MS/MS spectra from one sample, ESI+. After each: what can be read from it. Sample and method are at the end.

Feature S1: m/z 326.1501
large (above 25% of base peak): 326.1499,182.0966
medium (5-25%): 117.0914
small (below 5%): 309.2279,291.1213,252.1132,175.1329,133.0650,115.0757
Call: Tentative composition C18H20N3O3+. Confidence 0.79. tR 5.3 min.
Peak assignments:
117.0914: C6H13O2+
182.0966: C13H12N+
252.1132: C15H14N3O+
326.1499: C18H20N3O3+ (precursor)

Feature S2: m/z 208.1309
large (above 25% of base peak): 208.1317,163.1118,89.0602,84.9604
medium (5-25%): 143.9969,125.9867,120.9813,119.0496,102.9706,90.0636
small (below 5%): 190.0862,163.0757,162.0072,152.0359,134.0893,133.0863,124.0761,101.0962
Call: Composition C10H19NNaO2+; not identified further. Another ion of the same compound would help confirm this. tR 5.3 min.

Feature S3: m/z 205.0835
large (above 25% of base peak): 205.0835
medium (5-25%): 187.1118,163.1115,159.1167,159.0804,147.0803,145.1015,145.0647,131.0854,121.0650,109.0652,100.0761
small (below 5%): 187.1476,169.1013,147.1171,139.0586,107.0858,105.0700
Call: Tentative composition C10H14NaO3+. tR 5.4 min.

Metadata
MS platform: Q Exactive
Run type: blank
Study: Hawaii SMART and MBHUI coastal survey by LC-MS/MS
Tags: DOM, Hawaii, Non-targeted LC-MS/MS
